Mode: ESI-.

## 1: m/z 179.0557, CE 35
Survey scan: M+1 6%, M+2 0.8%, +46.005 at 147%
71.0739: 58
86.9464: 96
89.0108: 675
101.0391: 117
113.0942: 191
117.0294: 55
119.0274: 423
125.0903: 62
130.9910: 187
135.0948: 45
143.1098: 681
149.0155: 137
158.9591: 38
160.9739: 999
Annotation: Tentative composition C6H11O6-. This scan alone may not settle the call. Much of the strong signal is not assigned to this ion. Elutes at 25.2 min.

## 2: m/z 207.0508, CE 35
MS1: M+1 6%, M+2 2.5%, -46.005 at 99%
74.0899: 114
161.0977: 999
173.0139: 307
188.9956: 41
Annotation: Tentative composition C7H11O7-. Another ion of the same compound would help confirm this. Much of the strong signal is not assigned to this ion. Elutes at 24.9 min.

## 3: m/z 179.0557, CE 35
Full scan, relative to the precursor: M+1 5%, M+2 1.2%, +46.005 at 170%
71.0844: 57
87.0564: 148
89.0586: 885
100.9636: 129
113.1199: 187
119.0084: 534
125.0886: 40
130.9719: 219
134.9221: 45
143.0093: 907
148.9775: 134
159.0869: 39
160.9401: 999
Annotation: Tentative composition C6H11O6-. This scan alone may not settle the call. Much of the strong signal is not assigned to this ion. Elutes at 25.1 min.

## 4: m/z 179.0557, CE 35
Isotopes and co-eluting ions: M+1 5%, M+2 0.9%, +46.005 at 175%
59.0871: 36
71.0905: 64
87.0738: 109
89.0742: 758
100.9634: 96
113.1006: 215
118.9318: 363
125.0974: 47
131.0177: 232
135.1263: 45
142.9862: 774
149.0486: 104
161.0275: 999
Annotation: Tentative composition C6H11O6-. This scan alone may not settle the call. Much of the strong signal is not assigned to this ion. Elutes at 24.8 min.

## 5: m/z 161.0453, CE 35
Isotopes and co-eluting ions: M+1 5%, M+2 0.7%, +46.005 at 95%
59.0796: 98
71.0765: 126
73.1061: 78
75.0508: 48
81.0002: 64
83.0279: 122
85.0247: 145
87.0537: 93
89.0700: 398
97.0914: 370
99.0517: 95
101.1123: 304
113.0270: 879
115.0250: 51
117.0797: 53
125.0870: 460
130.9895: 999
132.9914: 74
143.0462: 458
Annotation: Tentative composition C6H9O5-. Much of the strong signal is not assigned to this ion. Elutes at 25.1 min.

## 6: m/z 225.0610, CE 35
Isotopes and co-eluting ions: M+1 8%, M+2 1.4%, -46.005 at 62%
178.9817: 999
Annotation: Tentative composition C7H13O8-. This scan alone may not settle the call. Much of the strong signal is not assigned to this ion. Elutes at 24.9 min.

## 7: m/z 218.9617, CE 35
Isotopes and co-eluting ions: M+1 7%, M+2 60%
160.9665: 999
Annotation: Ion formula C8H5Cl2O3-; adduct and structure open. This scan alone may not settle the call. Much of the strong signal is not assigned to this ion. Elutes at 24.9 min.

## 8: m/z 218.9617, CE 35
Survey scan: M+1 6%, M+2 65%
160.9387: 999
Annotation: Tentative composition C8H5Cl2O3-. This scan alone may not settle the call. Much of the strong signal is not assigned to this ion. Elutes at 24.9 min.

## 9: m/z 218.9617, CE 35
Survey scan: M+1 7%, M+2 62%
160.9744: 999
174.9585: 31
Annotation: Tentative composition C8H5Cl2O3-. This scan alone may not settle the call. Much of the strong signal is not assigned to this ion. Elutes at 24.8 min.

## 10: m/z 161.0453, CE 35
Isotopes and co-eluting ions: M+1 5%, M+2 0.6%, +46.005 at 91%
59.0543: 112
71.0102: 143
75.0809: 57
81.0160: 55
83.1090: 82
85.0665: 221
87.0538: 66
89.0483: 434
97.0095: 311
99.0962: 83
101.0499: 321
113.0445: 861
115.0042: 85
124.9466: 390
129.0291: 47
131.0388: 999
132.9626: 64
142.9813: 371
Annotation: Tentative composition C6H9O5-. Another ion of the same compound would help confirm this. Much of the strong signal is not assigned to this ion. Elutes at 25.2 min.

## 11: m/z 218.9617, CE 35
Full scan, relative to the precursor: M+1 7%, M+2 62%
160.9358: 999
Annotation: Ion formula C8H5Cl2O3-; adduct and structure open. This scan alone may not settle the call. Much of the strong signal is not assigned to this ion. Elutes at 25.0 min.

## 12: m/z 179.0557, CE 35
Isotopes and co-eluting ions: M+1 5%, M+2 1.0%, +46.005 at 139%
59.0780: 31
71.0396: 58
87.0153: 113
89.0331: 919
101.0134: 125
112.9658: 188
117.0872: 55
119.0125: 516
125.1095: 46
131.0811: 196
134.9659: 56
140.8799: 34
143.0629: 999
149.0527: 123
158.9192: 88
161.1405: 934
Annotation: Tentative composition C6H11O6-. This scan alone may not settle the call. Much of the strong signal is not assigned to this ion. Elutes at 25.0 min.

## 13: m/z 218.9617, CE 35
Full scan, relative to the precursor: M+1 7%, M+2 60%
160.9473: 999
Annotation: Tentative composition C8H5Cl2O3-. This scan alone may not settle the call. Much of the strong signal is not assigned to this ion. Elutes at 24.9 min.

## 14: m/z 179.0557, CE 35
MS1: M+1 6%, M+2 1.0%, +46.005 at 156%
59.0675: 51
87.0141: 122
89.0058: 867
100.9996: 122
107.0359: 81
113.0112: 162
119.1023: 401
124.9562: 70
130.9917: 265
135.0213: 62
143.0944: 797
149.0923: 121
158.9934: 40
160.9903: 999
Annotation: Tentative composition C6H11O6-. This scan alone may not settle the call. Much of the strong signal is not assigned to this ion. Elutes at 24.9 min.

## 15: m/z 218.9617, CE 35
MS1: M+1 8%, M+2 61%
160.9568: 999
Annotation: [M-H]- of C8H6Cl2O3; a weak lead is 2,4-Dichlorophenoxyacetic acid, O=C(O)COc1ccc(Cl)cc1Cl or something close to it. Class: Benzene and substituted derivatives. Elutes at 24.9 min.
Candidates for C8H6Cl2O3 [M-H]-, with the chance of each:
  2,4-Dichlorophenoxyacetic acid, O=C(O)COc1ccc(Cl)cc1Cl: 0.35
  none of these: 0.65
Peaks:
  160.9568 = C6H3Cl2O-

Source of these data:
Listed for the study as a whole: Jatropha curcas, blank sample
MS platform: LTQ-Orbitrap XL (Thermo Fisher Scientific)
This injection: isolate: KDRI2022_SE15_JC0003; organism: Jatropha curcas; tissue: fruit; dev stage: stage 3
Data set: Comparison of fruit metabolites among developmental stages of Jatropha curcas
